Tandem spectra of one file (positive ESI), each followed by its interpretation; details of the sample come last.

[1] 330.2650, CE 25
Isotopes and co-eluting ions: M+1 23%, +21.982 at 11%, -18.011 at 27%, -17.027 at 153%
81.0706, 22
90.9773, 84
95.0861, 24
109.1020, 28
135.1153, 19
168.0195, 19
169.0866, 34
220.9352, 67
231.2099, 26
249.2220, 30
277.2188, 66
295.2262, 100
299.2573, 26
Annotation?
C18H36NO4+; most likely C18H32O4 as [M+NH4]+. No structure assigned. Retention 7.3 min.

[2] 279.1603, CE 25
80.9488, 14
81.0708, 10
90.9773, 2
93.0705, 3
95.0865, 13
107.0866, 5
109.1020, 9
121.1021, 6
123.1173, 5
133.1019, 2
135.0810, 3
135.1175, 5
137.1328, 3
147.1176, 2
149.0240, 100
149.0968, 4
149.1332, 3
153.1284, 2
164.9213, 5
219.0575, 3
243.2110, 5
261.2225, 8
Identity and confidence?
C16H23O4+; most likely C16H22O4 as [M+H]+. No structure assigned. Class: Benzene and substituted derivatives. The spectrum may be mixed. Retention 7.2 min.
Peak assignments: 81.0708 C6H9+; 95.0865 C7H11+; 107.0866 C8H11+; 109.1020 C8H13+; 121.1021 C9H13+; 123.1173 C9H15+; 135.1175 C10H15+; 149.0240 C8H5O3+
Candidates for C16H22O4 [M+H]+, with the chance of each: Dibutyl phthalate, CCCCOC(=O)c1ccccc1C(=O)OCCCC, p=30%; Diisobutyl phthalate, CC(C)COC(=O)c1ccccc1C(=O)OCC(C)C, p=6%; Octyl hydrogen phthalate, CCCCCCCCOC(=O)c1ccccc1C(=O)O, p=4%; MEHP, CCCCC(CC)COC(=O)c1ccccc1C(=O)O, p=3%; not listed, p=57%

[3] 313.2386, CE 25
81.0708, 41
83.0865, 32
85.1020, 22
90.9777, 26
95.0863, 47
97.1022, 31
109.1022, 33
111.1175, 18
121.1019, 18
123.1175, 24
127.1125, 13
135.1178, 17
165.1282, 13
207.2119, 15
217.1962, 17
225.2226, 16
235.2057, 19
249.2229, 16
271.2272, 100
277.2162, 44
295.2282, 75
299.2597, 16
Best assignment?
The ion is C18H33O4+. The spectrum may be mixed. Retention 7.2 min.
Peak assignments: 81.0708 C6H9+; 83.0865 C6H11+; 85.1020 C6H13+; 95.0863 C7H11+; 97.1022 C7H13+; 109.1022 C8H13+; 111.1175 C8H15+; 121.1019 C9H13+; 123.1175 C9H15+; 127.1125 C8H15O+; 135.1178 C10H15+; 165.1282 C11H17O+; 207.2119 C15H27+; 217.1962 C16H25+ loss of C2H8O4; 225.2226 C15H29O+ loss of C3H4O3; 249.2229 C17H29O+ loss of CH2O2 + H2O; 295.2282 C18H31O3+ loss of H2O

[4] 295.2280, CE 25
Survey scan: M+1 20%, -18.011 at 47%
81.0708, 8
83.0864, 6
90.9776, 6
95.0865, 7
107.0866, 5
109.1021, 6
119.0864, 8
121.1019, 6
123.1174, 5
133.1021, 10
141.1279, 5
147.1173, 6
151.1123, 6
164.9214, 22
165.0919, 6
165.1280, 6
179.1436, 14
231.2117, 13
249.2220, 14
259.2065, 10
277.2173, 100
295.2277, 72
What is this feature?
The ion is C18H31O3+. Retention 7.3 min.

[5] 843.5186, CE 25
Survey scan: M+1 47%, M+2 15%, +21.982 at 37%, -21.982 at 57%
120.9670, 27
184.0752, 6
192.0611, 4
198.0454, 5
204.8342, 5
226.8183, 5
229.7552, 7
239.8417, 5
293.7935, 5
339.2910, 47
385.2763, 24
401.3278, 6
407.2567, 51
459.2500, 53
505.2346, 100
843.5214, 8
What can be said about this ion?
Best ion formula, uncertain: C46H77NaO10P+. Class: Glycerophospholipids. Retention 7.2 min.
Peak assignments: 385.2763 C25H37O3+; 407.2567 C18H41NaO6P+; 843.5214 C46H77NaO10P+ (precursor)

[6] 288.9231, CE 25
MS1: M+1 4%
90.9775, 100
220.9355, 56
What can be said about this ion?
Likely inorganic or metal-containing ion. Retention 7.2 min.

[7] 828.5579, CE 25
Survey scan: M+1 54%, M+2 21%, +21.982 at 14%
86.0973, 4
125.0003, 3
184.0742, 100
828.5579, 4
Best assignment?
Probably PC 40:9, C48H78NO8P, as [M+H]+. Retention 7.2 min.
Peak assignments: 86.0973 C5H12N+; 184.0742 C5H15NO4P+; 828.5579 C48H79NO8P+ (precursor)

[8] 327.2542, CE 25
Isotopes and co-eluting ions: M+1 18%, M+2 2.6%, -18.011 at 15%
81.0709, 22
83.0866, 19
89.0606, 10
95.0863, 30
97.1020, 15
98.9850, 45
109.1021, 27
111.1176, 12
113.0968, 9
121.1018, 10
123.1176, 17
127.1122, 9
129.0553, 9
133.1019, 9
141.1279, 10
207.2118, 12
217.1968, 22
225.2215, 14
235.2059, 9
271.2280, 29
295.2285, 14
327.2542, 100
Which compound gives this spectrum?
The ion is C19H35O4+. This scan alone may not settle the call. Retention 7.2 min.
Peak assignments: 81.0709 C6H9+; 83.0866 C6H11+; 95.0863 C7H11+; 97.1020 C7H13+; 109.1021 C8H13+; 111.1176 C8H15+; 113.0968 C7H13O+; 121.1018 C9H13+; 123.1176 C9H15+; 127.1122 C8H15O+; 129.0553 C6H9O3+; 133.1019 C10H13+; 141.1279 C9H17O+; 207.2118 C15H27+; 217.1968 C16H25+; 271.2280 C16H31O3+ loss of C3H4O; 295.2285 C18H31O3+ loss of CH4O; 327.2542 C19H35O4+ (precursor)

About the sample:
Source: Mus musculus
Instrument: Thermo Q Exactive Plus Orbitrap
Study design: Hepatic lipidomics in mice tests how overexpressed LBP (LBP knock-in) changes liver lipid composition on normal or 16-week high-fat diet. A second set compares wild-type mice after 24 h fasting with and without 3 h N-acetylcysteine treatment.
Run details: material: liver; treatment: normal diet; time: 16 weeks; method: positive mode, reversed phase C18; genotype: LBP overexpression knock-in (LBP KI/KI)
Study: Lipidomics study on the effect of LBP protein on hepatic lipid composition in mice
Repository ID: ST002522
